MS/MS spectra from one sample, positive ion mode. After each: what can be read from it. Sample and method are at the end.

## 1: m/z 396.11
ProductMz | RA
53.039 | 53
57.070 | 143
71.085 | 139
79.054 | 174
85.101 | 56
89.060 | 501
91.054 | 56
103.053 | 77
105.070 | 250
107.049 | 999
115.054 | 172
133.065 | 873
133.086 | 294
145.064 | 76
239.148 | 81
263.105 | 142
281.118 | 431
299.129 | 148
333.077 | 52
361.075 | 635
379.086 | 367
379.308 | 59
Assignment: Small ions: 133.086 C6H13O3+, 115.054 C9H7+, 107.049 C7H7O+, 105.070 C8H9+, 91.054 C7H7+, 89.060 C4H9O2+, 85.101 C6H13+, 79.054 C6H7+, 71.085 C5H11+, 57.070 C4H9+, 53.039 C4H5+. Retention time: 3.6 min.

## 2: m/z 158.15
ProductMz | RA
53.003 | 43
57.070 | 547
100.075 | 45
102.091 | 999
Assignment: Not annotated. Retention time: 3.7 min.

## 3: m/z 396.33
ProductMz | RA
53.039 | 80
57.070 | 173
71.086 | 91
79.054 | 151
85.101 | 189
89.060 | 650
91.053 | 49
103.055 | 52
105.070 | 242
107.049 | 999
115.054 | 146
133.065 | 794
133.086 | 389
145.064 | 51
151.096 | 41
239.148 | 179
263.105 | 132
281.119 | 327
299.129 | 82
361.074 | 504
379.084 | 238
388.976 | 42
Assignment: Small ions: 133.086 C6H13O3+, 115.054 C9H7+, 107.049 C7H7O+, 105.070 C8H9+, 103.055 C8H7+, 89.060 C4H9O2+, 85.101 C6H13+, 79.054 C6H7+, 71.086 C5H11+, 57.070 C4H9+, 53.039 C4H5+. Retention time: 3.6 min.

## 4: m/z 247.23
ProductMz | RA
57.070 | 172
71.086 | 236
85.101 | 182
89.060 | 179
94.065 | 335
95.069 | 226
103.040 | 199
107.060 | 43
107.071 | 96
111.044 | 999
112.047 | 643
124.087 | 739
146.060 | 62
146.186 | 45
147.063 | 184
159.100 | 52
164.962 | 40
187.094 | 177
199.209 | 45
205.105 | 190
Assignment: Not annotated. Retention time: 3.7 min.

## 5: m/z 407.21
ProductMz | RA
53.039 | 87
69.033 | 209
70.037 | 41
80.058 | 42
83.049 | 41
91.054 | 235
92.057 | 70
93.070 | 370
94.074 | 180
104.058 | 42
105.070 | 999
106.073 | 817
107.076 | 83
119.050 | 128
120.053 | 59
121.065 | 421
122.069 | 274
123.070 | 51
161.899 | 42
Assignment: Small ions: 121.065 C8H9O+, 105.070 C8H9+, 93.070 C7H9+, 91.054 C7H7+, 69.033 C4H5O+, 53.039 C4H5+. Retention time: 3.7 min.

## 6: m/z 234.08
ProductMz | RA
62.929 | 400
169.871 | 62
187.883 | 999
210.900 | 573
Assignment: Likely inorganic or metal-containing ion. Estimated probability 0.80. Retention time: 3.4 min.

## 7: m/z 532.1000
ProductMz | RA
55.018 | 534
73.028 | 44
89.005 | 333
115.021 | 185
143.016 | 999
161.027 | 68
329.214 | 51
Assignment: Small ions: 55.018 C3H3O+. Retention time: 3.4 min.

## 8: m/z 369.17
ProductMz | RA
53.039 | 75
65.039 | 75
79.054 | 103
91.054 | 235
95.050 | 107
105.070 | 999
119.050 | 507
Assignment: Small ions: 105.070 C8H9+, 95.050 C6H7O+, 91.054 C7H7+, 79.054 C6H7+, 65.039 C5H5+, 53.039 C4H5+. Retention time: 3.7 min.

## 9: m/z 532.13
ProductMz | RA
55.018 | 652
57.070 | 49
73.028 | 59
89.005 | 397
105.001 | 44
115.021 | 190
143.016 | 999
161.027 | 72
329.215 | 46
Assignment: Small ions: 73.028 C3H5O2+, 55.018 C3H3O+. Retention time: 3.4 min.

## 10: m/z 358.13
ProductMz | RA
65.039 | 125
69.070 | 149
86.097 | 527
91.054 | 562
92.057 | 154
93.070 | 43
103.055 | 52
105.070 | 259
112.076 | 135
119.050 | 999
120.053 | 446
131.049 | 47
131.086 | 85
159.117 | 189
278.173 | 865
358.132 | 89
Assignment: Small ions: 159.117 C12H15+, 131.086 C10H11+, 112.076 C6H10NO+, 105.070 C8H9+, 103.055 C8H7+, 91.054 C7H7+, 86.097 C5H12N+, 69.070 C5H9+, 65.039 C5H5+. Retention time: 3.6 min.

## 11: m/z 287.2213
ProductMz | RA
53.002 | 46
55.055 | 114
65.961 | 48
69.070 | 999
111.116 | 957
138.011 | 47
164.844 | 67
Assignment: Small ions: 111.116 C8H15+, 69.070 C5H9+, 55.055 C4H7+. Retention time: 3.5 min.

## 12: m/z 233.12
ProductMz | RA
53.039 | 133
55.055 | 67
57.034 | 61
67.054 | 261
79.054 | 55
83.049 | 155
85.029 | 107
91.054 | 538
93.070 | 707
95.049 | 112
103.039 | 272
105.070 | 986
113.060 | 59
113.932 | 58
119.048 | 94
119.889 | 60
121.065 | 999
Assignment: Small ions: 113.060 C6H9O2+, 103.039 C4H7O3+, 85.029 C4H5O2+, 83.049 C5H7O+, 67.054 C5H7+, 57.034 C3H5O+, 55.055 C4H7+, 53.039 C4H5+. Retention time: 3.7 min.

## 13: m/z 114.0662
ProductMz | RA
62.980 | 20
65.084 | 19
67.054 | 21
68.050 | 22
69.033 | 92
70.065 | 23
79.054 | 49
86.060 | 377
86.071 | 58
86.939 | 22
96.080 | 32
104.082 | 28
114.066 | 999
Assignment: Small ions: 86.071 C3H8N3+, 86.060 C4H8NO+, 70.065 C4H8N+, 69.033 C4H5O+, 68.050 C4H6N+, 67.054 C5H7+. Retention time: 3.4 min.

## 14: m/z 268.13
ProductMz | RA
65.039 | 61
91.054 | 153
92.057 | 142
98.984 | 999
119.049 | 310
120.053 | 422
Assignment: Small ions: 91.054 C7H7+, 65.039 C5H5+. Retention time: 3.7 min.

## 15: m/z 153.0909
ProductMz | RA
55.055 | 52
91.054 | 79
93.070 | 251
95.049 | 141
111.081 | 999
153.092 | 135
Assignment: Small ions: 111.081 C7H11O+, 95.049 C6H7O+, 93.070 C7H9+, 91.054 C7H7+, 55.055 C4H7+. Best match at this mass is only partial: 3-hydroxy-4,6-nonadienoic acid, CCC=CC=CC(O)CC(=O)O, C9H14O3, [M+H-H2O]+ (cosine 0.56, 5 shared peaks). Retention time: 3.7 min.

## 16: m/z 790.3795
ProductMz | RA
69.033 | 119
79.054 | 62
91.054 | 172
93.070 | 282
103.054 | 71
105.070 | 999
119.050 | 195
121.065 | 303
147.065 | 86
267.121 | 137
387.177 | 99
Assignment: Small ions: 121.065 C8H9O+, 105.070 C8H9+, 103.054 C8H7+, 93.070 C7H9+, 91.054 C7H7+, 79.054 C6H7+, 69.033 C4H5O+. Retention time: 3.7 min.

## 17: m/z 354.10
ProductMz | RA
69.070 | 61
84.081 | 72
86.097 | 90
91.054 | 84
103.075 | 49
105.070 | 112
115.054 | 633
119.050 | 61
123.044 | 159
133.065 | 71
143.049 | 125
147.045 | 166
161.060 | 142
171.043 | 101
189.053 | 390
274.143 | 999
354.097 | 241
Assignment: Small ions: 123.044 C7H7O2+, 115.054 C9H7+, 105.070 C8H9+, 91.054 C7H7+, 86.097 C5H12N+, 84.081 C5H10N+, 69.070 C5H9+. Retention time: 3.6 min.

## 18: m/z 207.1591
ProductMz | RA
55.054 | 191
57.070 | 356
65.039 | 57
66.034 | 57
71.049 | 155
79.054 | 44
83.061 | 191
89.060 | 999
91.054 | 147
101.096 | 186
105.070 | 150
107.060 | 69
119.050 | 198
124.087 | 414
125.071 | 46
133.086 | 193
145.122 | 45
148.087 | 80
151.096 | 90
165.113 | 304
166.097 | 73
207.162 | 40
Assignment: Small ions: 165.113 C8H13N4+, 148.087 C8H10N3+, 133.086 C6H13O3+, 124.087 C6H10N3+, 107.060 C6H7N2+, 101.096 C6H13O+, 89.060 C4H9O2+, 83.061 C4H7N2+, 66.034 C4H4N+, 57.070 C4H9+. Retention time: 3.7 min.

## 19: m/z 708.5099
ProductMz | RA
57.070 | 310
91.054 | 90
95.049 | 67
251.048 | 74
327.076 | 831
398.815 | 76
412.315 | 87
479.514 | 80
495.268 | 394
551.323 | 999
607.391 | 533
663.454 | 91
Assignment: Small ions: 95.049 C6H7O+, 91.054 C7H7+, 57.070 C4H9+. Retention time: 3.3 min.

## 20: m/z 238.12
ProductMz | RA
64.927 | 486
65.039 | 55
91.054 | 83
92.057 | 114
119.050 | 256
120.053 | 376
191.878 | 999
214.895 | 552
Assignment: Small ions: 91.054 C7H7+, 65.039 C5H5+. Retention time: 3.7 min.

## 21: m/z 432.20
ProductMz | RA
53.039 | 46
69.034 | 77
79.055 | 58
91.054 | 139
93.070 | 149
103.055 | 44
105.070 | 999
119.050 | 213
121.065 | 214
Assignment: Small ions: 121.065 C8H9O+, 105.070 C8H9+, 93.070 C7H9+, 91.054 C7H7+, 79.055 C6H7+, 69.034 C4H5O+. Retention time: 3.7 min.

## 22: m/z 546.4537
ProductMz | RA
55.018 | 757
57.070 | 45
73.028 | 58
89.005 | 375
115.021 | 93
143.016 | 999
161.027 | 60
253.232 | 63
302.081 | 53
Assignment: Small ions: 73.028 C3H5O2+, 55.018 C3H3O+. Retention time: 3.4 min.

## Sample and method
Sample origin: Homo sapiens
Mass spectrometer: Q Exactive
Preparation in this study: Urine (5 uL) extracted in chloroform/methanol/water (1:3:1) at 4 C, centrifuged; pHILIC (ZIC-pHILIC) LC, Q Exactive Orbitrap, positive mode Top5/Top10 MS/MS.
Sample: clinical group: resistant hypertension patients; method: pHILIC, Q Exactive, positive mode MS/MS; extract: chloroform/methanol/water (1:3:1); smoking: NonSmoker; material: urine
Dataset: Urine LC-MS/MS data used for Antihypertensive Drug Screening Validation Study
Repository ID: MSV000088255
